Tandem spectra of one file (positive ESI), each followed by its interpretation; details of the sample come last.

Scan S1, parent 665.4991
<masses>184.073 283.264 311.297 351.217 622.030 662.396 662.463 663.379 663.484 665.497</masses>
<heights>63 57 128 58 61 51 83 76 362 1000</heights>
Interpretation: Tentative composition C37H70NaO8+. This scan alone may not settle the call. Eluted at 8.9 min.

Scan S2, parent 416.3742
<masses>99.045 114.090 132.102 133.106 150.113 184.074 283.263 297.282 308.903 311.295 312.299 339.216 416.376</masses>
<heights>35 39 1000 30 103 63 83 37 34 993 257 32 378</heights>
<ion>"" "" "C6H14NO2+" "" "C6H16NO3+" "" "C18H35O2+" "" "" "C20H39O2+" "" "" "precursor"</ion>
Interpretation: [M+H]+ of C24H49NO4; a weak lead is CCCCCCCCCCCCCCCCCC(=O)OCCN(CCO)CCO or something close to it. Class: Fatty Acyls. Eluted at 7.3 min.
Ranked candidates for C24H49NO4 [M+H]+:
- 0.62 CCCCCCCCCCCCCCCCCC(=O)OCCN(CCO)CCO
- 0.38 other

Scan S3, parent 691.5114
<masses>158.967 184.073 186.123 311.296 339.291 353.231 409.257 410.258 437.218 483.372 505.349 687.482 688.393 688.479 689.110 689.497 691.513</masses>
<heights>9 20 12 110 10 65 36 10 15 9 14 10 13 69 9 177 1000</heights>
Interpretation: Likely formula C39H72O8 ([M+Na]+, ion C39H72NaO8+). Eluted at 8.9 min.

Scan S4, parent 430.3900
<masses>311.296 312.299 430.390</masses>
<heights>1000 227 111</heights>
<ion>"C20H39O2+" "" "precursor"</ion>
Interpretation: [M]+ of C25H52NO4; a weak lead is bis(2-hydroxyethyl)-methyl-(2-octadecanoyloxyethyl)azanium, CCCCCCCCCCCCCCCCCC(=O)OCC[N+](C)(CCO)CCO or something close to it. Eluted at 7.4 min.
Ranked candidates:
- 0.62 bis(2-hydroxyethyl)-methyl-(2-octadecanoyloxyethyl)azanium, CCCCCCCCCCCCCCCCCC(=O)OCC[N+](C)(CCO)CCO as [M]+
- 0.04 2-(2-prop-2-enoxyethoxy)ethyl octadecanoate, C=CCOCCOCCOC(=O)CCCCCCCCCCCCCCCCC as [M+NH4]+
- 0.03 2-[2-[2-(methylamino)ethoxy]ethoxy]ethyl octadecanoate, CCCCCCCCCCCCCCCCCC(=O)OCCOCCOCCNC as [M+H]+
- 0.31 other

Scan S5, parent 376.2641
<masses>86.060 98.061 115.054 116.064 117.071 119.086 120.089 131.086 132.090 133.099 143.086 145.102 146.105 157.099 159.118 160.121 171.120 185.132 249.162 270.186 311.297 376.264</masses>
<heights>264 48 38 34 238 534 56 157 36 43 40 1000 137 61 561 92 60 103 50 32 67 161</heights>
<ion>"C4H8NO+" "" "" "" "C9H9+" "C9H11+" "" "C10H11+" "" "" "C11H11+" "C11H13+" "" "" "C12H15+" "" "" "" "" "" "" "precursor"</ion>
Interpretation: Tentative composition C26H34NO+. Eluted at 7.5 min.

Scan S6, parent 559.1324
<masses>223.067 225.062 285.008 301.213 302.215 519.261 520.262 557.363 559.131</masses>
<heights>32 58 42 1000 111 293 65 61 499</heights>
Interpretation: Tentative formulas, best first: C18H34NaO14P2+ (score 0.11, explains 65%). Eluted at 8.4 min.

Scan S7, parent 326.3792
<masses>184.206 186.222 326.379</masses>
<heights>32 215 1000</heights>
<ion>"C12H26N+" "C12H28N+" "precursor"</ion>
Interpretation: [M]+ of C22H48N; a weak lead is Didecyl-dimethylammonium, CCCCCCCCCC[N+](C)(C)CCCCCCCCCC or something close to it. Class: Organonitrogen compounds. This scan alone may not settle the call. Eluted at 7.4 min.
Ranked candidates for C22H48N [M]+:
- 0.63 Didecyl-dimethylammonium, CCCCCCCCCC[N+](C)(C)CCCCCCCCCC
- 0.37 other

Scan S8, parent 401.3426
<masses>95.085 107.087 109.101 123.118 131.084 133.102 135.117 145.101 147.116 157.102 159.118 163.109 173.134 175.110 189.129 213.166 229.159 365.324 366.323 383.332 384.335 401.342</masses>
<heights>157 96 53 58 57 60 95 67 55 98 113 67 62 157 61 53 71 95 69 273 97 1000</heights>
<ion>"C7H11+" "C8H11+" "C8H13+" "C9H15+" "" "C10H13+" "C10H15+" "C11H13+" "" "C12H13+" "" "" "C13H17+" "" "" "" "C16H21O+" "" "" "C27H43O+ (loss of H2O)" "" "precursor"</ion>
Interpretation: Composition C27H45O2+; not identified further. Class: Steroids and steroid derivatives. This scan alone may not settle the call. Eluted at 8.9 min.
Ranked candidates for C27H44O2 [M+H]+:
- 0.24 alfacalcidol, C=C1C(=CC=C2CCCC3(C)C2CCC3C(C)CCCC(C)C)CC(O)CC1O
- 0.07 CC(C)CCCC(C)C1CCC2C3CC(=O)OC45CC4CCC5(C)C3CCC12C
- 0.06 25-epoxycholesterol, CC(CCC1OC1(C)C)C1CCC2C3CC=C4CC(O)CCC4(C)C3CCC12C
- 0.06 CC(C)CCCC(C)C1CCC2C3CCC45OC4C(=O)CCC5(C)C3CCC12C
- 0.04 7-Oxocholesterol, CC(C)CCCC(C)C1CCC2C3C(=O)C=C4CC(O)CCC4(C)C3CCC12C
- 0.53 other

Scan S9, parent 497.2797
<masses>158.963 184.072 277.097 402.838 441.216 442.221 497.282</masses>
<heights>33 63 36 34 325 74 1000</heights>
<ion>"" "C7H10N3O3+" "C9H17N4O4S+" "" "C20H33N4O5S+ (loss of C4H8)" "" "precursor"</ion>
Interpretation: [M+H]+ of C24H40N4O5S; best candidate, uncertain: Cc1c(C)c(S(=O)(=O)NC(N)=NCCCC(N)C(=O)OC(C)(C)C)c(C)c2c1OC(C)(C)CC2. This scan alone may not settle the call. Eluted at 7.8 min.
Ranked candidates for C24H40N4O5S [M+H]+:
- 0.53 Cc1c(C)c(S(=O)(=O)NC(N)=NCCCC(N)C(=O)OC(C)(C)C)c(C)c2c1OC(C)(C)CC2
- 0.47 other

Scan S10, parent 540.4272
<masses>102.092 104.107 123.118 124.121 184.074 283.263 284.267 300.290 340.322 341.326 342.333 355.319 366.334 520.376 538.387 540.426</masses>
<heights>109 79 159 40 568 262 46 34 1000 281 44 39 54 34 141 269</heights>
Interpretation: Low-mass fragments fit 123.118 C9H15+, 104.107 C5H14NO+, 102.092 C5H12NO+. Eluted at 7.4 min.

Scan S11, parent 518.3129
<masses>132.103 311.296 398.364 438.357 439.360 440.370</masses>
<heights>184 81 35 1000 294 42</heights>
<ion>"C6H14NO2+" "C20H39O2+" "" "C24H49NNaO4+ (loss of SO3)" "" ""</ion>
Interpretation: Likely formula C24H49NO7S ([M+Na]+, ion C24H49NNaO7S+). Eluted at 7.6 min.
Ranked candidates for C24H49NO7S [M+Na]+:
- 0.21 CCCCCCCCCCCCCCCCCC(=O)OCCN(CCO)CCOS(=O)(=O)O (in silico)
- 0.79 other

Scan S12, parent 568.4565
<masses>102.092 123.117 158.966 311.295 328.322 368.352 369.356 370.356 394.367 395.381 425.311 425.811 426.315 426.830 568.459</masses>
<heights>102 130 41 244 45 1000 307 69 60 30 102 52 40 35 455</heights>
<ion>"C5H12NO+" "C9H15+" "" "C20H39O2+" "C20H42NO2+" "C23H46NO2+" "" "" "" "" "" "" "" "" "precursor"</ion>
Interpretation: Likely formula C33H61NO6 ([M+H]+, ion C33H62NO6+). Eluted at 8.0 min.
Ranked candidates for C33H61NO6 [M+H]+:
- 0.21 CCCCCCCCCCCCCCCCCC(=O)OCCN1C(C)(C)CC(OC(=O)CCC(=O)O)CC1(C)C (in silico)
- 0.79 other

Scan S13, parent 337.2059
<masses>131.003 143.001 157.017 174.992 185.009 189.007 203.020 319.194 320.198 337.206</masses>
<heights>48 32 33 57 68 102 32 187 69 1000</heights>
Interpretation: Tentative composition C19H30ClN2O+. This scan alone may not settle the call. Eluted at 8.0 min.

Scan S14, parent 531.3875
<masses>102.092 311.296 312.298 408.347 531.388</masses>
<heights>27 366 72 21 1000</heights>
<ion>"" "C20H39O2+" "" "" "precursor"</ion>
Interpretation: Likely formula C27H56O8 ([M+Na]+, ion C27H56NaO8+). Class: Organooxygen compounds. This ion alone may not settle the call. Eluted at 7.5 min.

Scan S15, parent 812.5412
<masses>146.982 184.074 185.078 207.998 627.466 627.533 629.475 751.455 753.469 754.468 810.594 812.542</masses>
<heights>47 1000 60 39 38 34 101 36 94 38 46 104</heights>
<ion>"" "C5H15NO4P+" "" "" "" "" "C32H70O9P+" "" "C41H70O10P+ (loss of C3H9N)" "" "" "precursor"</ion>
Interpretation: Tentative composition C44H79NO10P+. This scan alone may not settle the call. Eluted at 8.5 min.

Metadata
Source: Mus musculus
Acquired on: impact
Preparation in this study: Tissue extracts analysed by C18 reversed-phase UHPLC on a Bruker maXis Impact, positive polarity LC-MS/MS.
Material: cervix
Method: C18 RP-UHPLC positive maXis Impact
Treatment: Candida colonization
MassIVE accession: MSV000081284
